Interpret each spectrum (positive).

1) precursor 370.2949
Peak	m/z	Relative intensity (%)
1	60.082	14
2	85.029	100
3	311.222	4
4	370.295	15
Likely formula C21H40NO4 ([M]+, ion C21H40NO4+). Likely class: Fatty Acyls. (p = 0.89). RT = 855 s.
Peaks: 60.082: C3H10N+; 85.029: C4H5O2+; 370.295: precursor

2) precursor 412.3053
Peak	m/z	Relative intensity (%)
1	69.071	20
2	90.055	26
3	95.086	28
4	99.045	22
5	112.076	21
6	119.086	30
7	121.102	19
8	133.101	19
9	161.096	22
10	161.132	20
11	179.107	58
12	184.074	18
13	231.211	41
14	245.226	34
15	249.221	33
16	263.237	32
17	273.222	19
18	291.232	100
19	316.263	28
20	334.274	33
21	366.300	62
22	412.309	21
Likely formula C23H41NO5 ([M+H]+, ion C23H42NO5+). (p = 0.82). RT = 859 s.
Peaks: 69.071: C5H9+; 90.055: C3H8NO2+; 95.086: C7H11+; 99.045: C5H7O2+; 112.076: C6H10NO+; 119.086: C9H11+; 121.102: C9H13+; 133.101: C10H13+; 161.096: C11H13O+; 161.132: C12H17+; 179.107: C11H15O2+; 184.074: C9H12O4+•; 249.221: C17H29O+; 263.237: C18H31O+; 291.232: C19H31O2+; 334.274: C21H36NO2+; 412.309: precursor

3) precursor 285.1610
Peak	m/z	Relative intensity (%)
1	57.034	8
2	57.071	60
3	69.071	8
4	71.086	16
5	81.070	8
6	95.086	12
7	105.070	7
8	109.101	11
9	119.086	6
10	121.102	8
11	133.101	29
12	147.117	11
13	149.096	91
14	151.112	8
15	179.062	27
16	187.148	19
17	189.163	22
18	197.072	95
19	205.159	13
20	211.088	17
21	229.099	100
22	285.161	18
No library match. No formula scored well. Mass differences fit C4H8 to 229.099. Small ions: 151.112 C10H15O+, 147.117 C11H15+, 133.101 C10H13+, 121.102 C9H13+, 119.086 C9H11+, 109.101 C8H13+, 105.070 C8H9+, 95.086 C7H11+, 81.070 C6H9+, 71.086 C5H11+, 69.071 C5H9+, 57.034 C3H5O+. RT = 861 s

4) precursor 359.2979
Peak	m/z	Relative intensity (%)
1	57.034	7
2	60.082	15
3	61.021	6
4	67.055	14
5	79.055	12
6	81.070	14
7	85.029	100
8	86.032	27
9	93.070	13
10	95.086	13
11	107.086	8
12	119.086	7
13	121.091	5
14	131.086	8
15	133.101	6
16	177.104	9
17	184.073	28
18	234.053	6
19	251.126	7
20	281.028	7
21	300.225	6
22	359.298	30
Ion formula C20H40NO4+; adduct and structure open. Likely class: Fatty Acyls. What was isolated is the M+1 isotope of that ion. (p = 0.94). RT = 862 s

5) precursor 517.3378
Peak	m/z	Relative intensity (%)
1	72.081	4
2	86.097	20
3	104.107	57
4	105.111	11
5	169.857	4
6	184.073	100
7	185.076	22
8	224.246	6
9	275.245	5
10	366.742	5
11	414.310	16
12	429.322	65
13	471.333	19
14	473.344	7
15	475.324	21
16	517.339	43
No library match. No formula scored well. Small ions: 104.107 C5H14NO+, 86.097 C5H12N+. RT = 857 s

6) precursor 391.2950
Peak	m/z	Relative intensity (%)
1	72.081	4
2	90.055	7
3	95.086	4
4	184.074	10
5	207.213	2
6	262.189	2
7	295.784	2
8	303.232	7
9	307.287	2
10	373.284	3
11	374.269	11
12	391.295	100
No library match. No formula scored well. Mass differences fit NH3 to 374.269. Small ions: 95.086 C7H11+, 90.055 C3H8NO2+, 72.081 C4H10N+. RT = 857 s

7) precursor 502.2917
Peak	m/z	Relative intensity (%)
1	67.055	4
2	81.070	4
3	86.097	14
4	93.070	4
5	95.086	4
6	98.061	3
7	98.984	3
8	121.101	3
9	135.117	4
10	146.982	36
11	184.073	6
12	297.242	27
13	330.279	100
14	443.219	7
Likely formula C25H44NO7P ([M+H]+, ion C25H45NO7P+). RT = 856 s

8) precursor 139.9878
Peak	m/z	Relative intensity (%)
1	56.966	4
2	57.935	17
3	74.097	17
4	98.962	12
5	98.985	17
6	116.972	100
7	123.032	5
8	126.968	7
Reads as inorganic or metal-containing ion. (p = 0.80). RT = 858 s

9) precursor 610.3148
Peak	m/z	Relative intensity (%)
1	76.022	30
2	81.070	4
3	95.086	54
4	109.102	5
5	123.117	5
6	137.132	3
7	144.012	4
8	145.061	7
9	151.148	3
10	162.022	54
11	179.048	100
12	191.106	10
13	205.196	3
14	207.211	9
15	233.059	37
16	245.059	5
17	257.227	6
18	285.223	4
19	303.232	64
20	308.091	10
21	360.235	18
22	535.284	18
Ion formula probably C30H48N3O8S+. Likely class: Carboxylic acids and derivatives. (p = 0.67). RT = 861 s.
Structure candidates for C30H47N3O8S [M+H]+, most likely first: CCCCCCCCCCCC=CC=CC=CC=C(NC(CCC(=O)NC(CS)C(=O)NCC(=O)O)C(=O)O)C(=O)O: 0.05; CCCCCC=CCC=CC=CC=CC(CCCCC(=O)O)SCC(NC(=O)CCC(N)C(=O)O)C(=O)NCC(=O)O: 0.04; CC1=C(CCC2C(=O)OCC2SCC(NC(=O)CCC(N)C(=O)O)C(=O)NCC(=O)O)C2(C)CCCC(C)(C)C2CC1 (in silico): 0.03; something else: 0.88
Peaks: 76.022: C2H6NS+; 95.086: C7H11+; 109.102: C8H13+; 123.117: C9H15+; 144.012: C5H6NO2S+; 145.061: C5H9N2O3+; 191.106: C10H13N3O+•; 207.211: C15H27+; 257.227: C19H29+; 303.232: C18H29N3O+•; 308.091: C15H16O7+•; 535.284: C28H43N2O6S+

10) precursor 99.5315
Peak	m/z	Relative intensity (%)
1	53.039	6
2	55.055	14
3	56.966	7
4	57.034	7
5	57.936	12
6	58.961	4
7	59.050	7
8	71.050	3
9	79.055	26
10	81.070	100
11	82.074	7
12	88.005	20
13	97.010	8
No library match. No formula scored well. RT = 865 s

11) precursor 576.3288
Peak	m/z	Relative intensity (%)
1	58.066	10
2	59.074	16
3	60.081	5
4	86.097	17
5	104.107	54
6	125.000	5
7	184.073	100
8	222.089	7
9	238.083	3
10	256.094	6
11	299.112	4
Likely formula C28H50NO9P ([M+H]+, ion C28H51NO9P+). Likely class: Glycerophospholipids. (p = 0.95). RT = 863 s.
Peaks: 58.066: C3H8N+; 60.081: C3H10N+; 86.097: C5H12N+; 104.107: C5H14NO+; 125.000: C2H6O4P+; 184.073: C5H15NO4P+; 222.089: C8H17NO4P+; 256.094: C8H19NO6P+

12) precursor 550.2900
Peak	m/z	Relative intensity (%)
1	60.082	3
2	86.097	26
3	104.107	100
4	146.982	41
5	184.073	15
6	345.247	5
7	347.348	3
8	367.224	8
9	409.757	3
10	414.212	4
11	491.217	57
Tentatively the lipid LPC 19:5 (C27H46NO7P, [M+Na]+). Another ion of the same compound would help confirm this. (p = 0.68). RT = 856 s.
Peaks: 86.097: C5H12N+; 104.107: C5H14NO+; 146.982: C2H5NaO4P+; 367.224: C22H32NaO3+; 491.217: C24H37NaO7P+

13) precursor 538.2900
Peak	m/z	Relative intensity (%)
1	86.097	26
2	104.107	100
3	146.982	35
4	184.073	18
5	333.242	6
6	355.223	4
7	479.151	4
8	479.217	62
Tentatively the lipid LPC 18:4 (C26H46NO7P, [M+Na]+). (p = 0.59). RT = 856 s.
Peaks: 86.097: C5H12N+; 104.107: C5H14NO+; 146.982: C2H5NaO4P+; 333.242: C19H34NaO3+; 479.217: C23H37NaO7P+

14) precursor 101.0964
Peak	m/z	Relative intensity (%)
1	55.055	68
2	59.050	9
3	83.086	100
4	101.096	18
Likely formula C6H12O ([M+H]+, ion C6H13O+). (p = 0.89). RT = 859 s.
Structure candidates for C6H12O [M+H]+, most likely first: Ethyl isopropyl ketone, CCC(=O)C(C)C: 0.12; Methyl isobutyl ketone, CC(=O)CC(C)C: 0.03; something else: 0.85
Peaks: 55.055: C4H7+; 59.050: C3H7O+; 83.086: C6H11+; 101.096: precursor

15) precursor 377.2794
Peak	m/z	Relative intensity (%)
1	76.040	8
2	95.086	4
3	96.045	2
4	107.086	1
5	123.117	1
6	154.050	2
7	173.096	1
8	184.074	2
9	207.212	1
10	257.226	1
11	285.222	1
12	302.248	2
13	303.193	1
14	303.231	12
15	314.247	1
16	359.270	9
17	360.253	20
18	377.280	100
Ion formula C22H37N2O3+; adduct and structure open. RT = 855 s

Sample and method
Organism or sample type: Caenorhabditis elegans
MS platform: Q Exactive HF
Method: MS2 acquisition: top5
Genotype: wild type (N2)
Material: worm body (endo-metabolome)
Dataset: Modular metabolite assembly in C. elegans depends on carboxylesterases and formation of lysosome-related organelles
